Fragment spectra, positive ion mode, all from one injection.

Scan(Id="S1", ParentMz=652.4118, m_z=[652.410, 637.394, 636.426, 636.387, 635.385, 592.361, 514.095, 485.285, 481.119, 415.272, 398.236, 397.123, 387.096, 385.178, 374.225, 369.217, 367.204, 367.179, 365.186, 354.096, 353.227, 309.191, 293.134, 290.152, 290.126, 285.136, 262.135, 219.117, 208.986, 191.088, 177.108, 134.087, 133.088, 131.068, 91.052, 89.061], rel=[100, 5, 2, 6, 22, 2, 2, 2, 2, 2, 2, 2, 3, 2, 3, 2, 2, 2, 2, 2, 1, 2, 3, 3, 2, 3, 4, 2, 2, 2, 4, 2, 5, 4, 2, 2], ann=["C28H62NO15+ (precursor)", "", "", "", "C28H59O15+ loss of NH3", "", "", "", "", "", "", "", "", "", "", "", "", "", "", "", "C27H29+", "C14H29O7+", "C23H17+", "C20H20NO+", "", "C17H19NO3+•", "C19H18O+•", "C17H15+", "", "", "", "", "", "", "", "C4H9O2+"])
The ion is C28H62NO15+. This scan alone may not settle the call. Retention time: 3.2 min.

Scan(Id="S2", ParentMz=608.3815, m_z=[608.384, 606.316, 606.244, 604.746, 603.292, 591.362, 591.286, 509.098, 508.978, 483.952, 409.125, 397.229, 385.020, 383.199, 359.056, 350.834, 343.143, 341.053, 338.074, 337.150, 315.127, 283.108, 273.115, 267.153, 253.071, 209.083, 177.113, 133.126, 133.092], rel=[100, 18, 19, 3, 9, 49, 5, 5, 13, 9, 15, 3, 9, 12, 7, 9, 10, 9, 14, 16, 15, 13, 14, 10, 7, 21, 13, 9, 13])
Tentative composition C26H58NO14+. This scan alone may not settle the call. Retention time: 3.1 min.

Scan(Id="S3", ParentMz=483.1492, m_z=[481.311, 481.251, 481.187, 465.248, 447.141, 411.022, 408.168, 389.150, 344.091, 343.099, 329.104, 325.118, 325.079, 301.085, 295.087, 283.078, 267.086, 265.150, 257.042, 250.075, 241.068, 232.070, 231.066, 214.087, 207.068, 206.996, 199.121, 199.060, 182.049, 181.048, 179.069, 174.065, 171.049, 155.070, 85.029], rel=[2, 2, 3, 1, 3, 2, 1, 3, 2, 21, 2, 3, 7, 2, 3, 2, 3, 2, 2, 2, 4, 9, 6, 3, 2, 2, 1, 11, 18, 100, 2, 3, 4, 3, 2], ann=["", "", "", "", "", "", "", "", "", "C15H19O9+ loss of C7H8O3", "", "", "", "", "", "", "", "", "", "", "", "", "C13H11O4+", "", "", "", "", "C9H11O5+", "", "C9H9O4+", "", "", "C4H11O7+", "", ""])
Tentative composition C22H27O12+. This ion alone may not settle the call. Retention time: 3.0 min.

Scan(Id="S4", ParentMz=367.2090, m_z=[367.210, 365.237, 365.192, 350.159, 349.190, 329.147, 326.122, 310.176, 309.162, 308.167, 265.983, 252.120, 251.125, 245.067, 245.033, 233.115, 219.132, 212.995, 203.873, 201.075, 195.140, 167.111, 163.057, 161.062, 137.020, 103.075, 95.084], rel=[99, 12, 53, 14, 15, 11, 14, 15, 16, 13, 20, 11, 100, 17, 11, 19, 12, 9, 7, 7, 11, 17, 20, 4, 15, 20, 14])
Tentative composition C18H32NaO6+. Retention time: 3.5 min.

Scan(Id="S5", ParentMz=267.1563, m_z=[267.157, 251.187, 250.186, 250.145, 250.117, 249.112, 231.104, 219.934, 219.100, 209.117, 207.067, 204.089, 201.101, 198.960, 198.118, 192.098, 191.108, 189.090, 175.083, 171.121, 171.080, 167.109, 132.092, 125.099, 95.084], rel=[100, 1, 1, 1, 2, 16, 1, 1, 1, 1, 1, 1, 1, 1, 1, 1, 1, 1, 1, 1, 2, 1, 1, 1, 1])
Tentative composition C13H24NaO4+. This scan alone may not settle the call. Retention time: 3.1 min.

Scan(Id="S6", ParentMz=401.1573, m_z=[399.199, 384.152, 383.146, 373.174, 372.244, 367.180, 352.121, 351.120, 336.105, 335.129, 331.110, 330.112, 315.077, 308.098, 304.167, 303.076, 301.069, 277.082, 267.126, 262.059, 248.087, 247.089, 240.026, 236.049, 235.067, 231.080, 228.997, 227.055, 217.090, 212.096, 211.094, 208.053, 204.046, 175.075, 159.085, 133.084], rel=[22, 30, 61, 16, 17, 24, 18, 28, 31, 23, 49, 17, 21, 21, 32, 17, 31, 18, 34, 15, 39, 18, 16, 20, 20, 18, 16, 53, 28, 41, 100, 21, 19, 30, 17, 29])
The ion is C22H25O7+. This scan alone may not settle the call. Retention time: 3.3 min.

Scan(Id="S7", ParentMz=179.0699, m_z=[179.070, 165.057, 161.060, 151.074, 148.047, 147.045, 146.039, 139.096, 139.067, 138.082, 134.067, 119.048], rel=[100, 3, 11, 3, 2, 11, 4, 1, 2, 1, 3, 4], ann=["C10H11O3+ (precursor)", "", "C10H9O2+ loss of H2O", "", "", "C9H7O2+ loss of CH4O", "", "", "", "", "", ""])
Tentatively Coniferyl aldehyde, COc1cc(C=CC=O)ccc1O (C10H10O3, [M+H]+). This scan alone may not settle the call. Retention time: 3.2 min.
Ranked candidates for C10H10O3 [M+H]+: Coniferyl aldehyde, COc1cc(C=CC=O)ccc1O, p=67% | 3-(3-hydroxy-4-methoxyphenyl)prop-2-enal, COc1ccc(C=CC=O)cc1O, p=4% | not listed, p=29%

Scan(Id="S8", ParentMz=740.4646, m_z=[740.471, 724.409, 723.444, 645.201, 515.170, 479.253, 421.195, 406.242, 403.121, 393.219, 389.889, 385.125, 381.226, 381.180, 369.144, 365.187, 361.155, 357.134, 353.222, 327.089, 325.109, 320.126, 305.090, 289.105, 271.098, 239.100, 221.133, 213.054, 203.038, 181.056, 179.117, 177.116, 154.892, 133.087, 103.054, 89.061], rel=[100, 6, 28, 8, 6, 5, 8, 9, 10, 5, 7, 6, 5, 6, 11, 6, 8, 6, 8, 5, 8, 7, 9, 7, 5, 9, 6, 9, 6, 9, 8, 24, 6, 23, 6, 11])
Low-mass fragments fit 133.087 C6H13O3+, 89.061 C4H9O2+. Possible markers: 133.087 (polyethylene glycol unit), 89.061 (polyethylene glycol unit). Retention time: 3.3 min.

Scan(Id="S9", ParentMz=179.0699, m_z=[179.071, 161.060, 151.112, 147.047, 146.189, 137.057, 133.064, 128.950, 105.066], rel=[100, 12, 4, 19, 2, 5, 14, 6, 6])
The ion is C10H11O3+. Retention time: 3.2 min.

Scan(Id="S10", ParentMz=209.0801, m_z=[209.080, 194.060, 192.074, 191.119, 191.070, 182.090, 181.090, 181.066, 178.053, 177.055, 176.048, 167.060, 164.081, 163.071, 163.032, 159.056, 154.140, 153.053, 149.060, 133.059, 133.032, 132.056, 131.055, 121.057, 118.036, 103.054], rel=[100, 2, 3, 2, 3, 3, 5, 1, 3, 24, 5, 2, 2, 2, 1, 2, 3, 4, 9, 3, 2, 3, 5, 3, 2, 5], ann=["C11H13O4+ (precursor)", "", "", "", "C11H11O3+ loss of H2O", "", "", "", "", "C10H9O3+ loss of CH4O", "C10H8O3+•", "", "", "", "", "", "", "", "C9H9O2+ loss of C2H4O2", "", "", "C9H8O+•", "", "", "", "C8H7+ loss of C3H6O4"])
Ion C11H13O4+, likely [M+H]+ of C11H12O4; structure open. Retention time: 3.3 min.

Scan(Id="S11", ParentMz=315.1587, m_z=[315.158, 302.114, 298.248, 298.151, 297.147, 295.094, 283.070, 281.169, 279.142, 277.181, 273.991, 253.096, 251.069, 246.096, 212.089, 209.131, 205.128, 197.080, 192.109, 191.108, 178.063, 177.090, 173.085, 165.099, 163.122, 151.056, 151.041, 150.061, 149.059, 149.032, 145.111, 134.068, 133.065, 121.060, 108.051, 107.049], rel=[3, 2, 1, 12, 31, 2, 3, 2, 6, 2, 2, 2, 2, 1, 1, 2, 2, 2, 6, 18, 2, 19, 2, 3, 2, 2, 3, 2, 9, 2, 1, 10, 56, 3, 10, 100], ann=["C19H23O4+ (precursor)", "", "", "", "C19H21O3+ loss of H2O", "", "", "", "", "", "", "", "", "", "", "", "", "", "", "", "", "C11H13O2+ loss of C8H10O2", "", "", "", "", "", "", "C9H9O2+ loss of C10H14O2", "", "", "", "C9H9O+ loss of C10H14O3", "", "", "C7H7O+"])
Ion C19H23O4+, likely [M+H]+ of C19H22O4; structure open. This scan alone may not settle the call. Retention time: 3.4 min.

Scan(Id="S12", ParentMz=527.1772, m_z=[525.313, 524.299, 477.177, 455.056, 376.181, 346.118, 344.102, 343.105, 341.923, 328.217, 325.094, 301.106, 275.095, 257.110, 235.076, 228.097, 221.116, 217.049, 209.079, 208.155, 207.101, 200.052, 199.061, 186.087, 185.081, 183.071, 183.053, 182.051, 181.050, 181.015, 164.078, 163.069, 140.060, 125.058, 121.051, 97.031], rel=[3, 5, 2, 2, 2, 2, 3, 17, 2, 2, 3, 3, 3, 2, 2, 3, 3, 2, 4, 2, 2, 3, 4, 3, 19, 2, 2, 9, 100, 2, 2, 2, 2, 2, 2, 2], ann=["", "", "", "", "", "", "", "C15H19O9+ loss of C9H12O4", "", "", "", "", "", "", "", "", "", "", "", "", "", "", "", "", "C9H13O4+", "", "", "", "C9H9O4+", "", "", "", "", "", "", ""])
[M+H]+ of C24H30O13; a weak lead is COc1cc(C(=O)OCC2OC(Oc3cc(OC)c(OC)c(OC)c3)C(O)C(O)C2O)cc(OC)c1O or something close to it. Class: Tannins. Retention time: 3.4 min.
Ranked candidates for C24H30O13 [M+H]+: COc1cc(C(=O)OCC2OC(Oc3cc(OC)c(OC)c(OC)c3)C(O)C(O)C2O)cc(OC)c1O, p=12% | COc1cc(OC)c(OC2OC(COC(=O)c3cc(OC)c(O)c(OC)c3)C(O)C(O)C2O)c(OC)c1 (in silico), p=4% | not listed, p=84%

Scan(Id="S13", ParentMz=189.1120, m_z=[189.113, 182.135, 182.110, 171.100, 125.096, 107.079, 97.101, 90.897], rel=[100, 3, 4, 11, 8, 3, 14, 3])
Tentatively Azelaic acid, O=C(O)CCCCCCCC(=O)O (C9H16O4, [M+H]+). Retention time: 3.3 min.

Scan(Id="S14", ParentMz=505.1323, m_z=[505.132, 502.116, 463.063, 387.077, 367.040, 358.271, 345.103, 318.066, 267.150, 261.030, 247.023, 209.154, 191.135, 182.054, 181.048, 99.042], rel=[100, 1, 4, 2, 2, 3, 4, 4, 7, 4, 2, 5, 4, 6, 11, 4], ann=["C22H26NaO12+ (precursor)", "", "", "", "", "", "C11H21O12+ loss of C11H5Na", "", "", "", "", "C13H21O2+", "", "", "", "C3H8NaO2+"])
Ion C22H26NaO12+, likely [M+Na]+ of C22H26O12; structure open. This ion alone may not settle the call. Retention time: 3.1 min.

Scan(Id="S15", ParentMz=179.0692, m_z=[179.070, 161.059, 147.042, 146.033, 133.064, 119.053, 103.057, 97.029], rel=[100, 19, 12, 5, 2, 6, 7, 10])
The ion is C10H11O3+. This scan alone may not settle the call. Retention time: 3.2 min.

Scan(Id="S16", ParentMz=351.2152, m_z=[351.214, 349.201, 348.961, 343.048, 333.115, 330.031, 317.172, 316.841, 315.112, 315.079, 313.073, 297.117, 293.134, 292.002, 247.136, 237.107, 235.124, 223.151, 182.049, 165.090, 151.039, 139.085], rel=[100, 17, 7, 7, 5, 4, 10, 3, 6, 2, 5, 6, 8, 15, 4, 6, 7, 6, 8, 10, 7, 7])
Tentative composition C20H31O5+. This scan alone may not settle the call. Retention time: 3.5 min.

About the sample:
Organism: Homo sapiens
Instrument: maXis
Preparation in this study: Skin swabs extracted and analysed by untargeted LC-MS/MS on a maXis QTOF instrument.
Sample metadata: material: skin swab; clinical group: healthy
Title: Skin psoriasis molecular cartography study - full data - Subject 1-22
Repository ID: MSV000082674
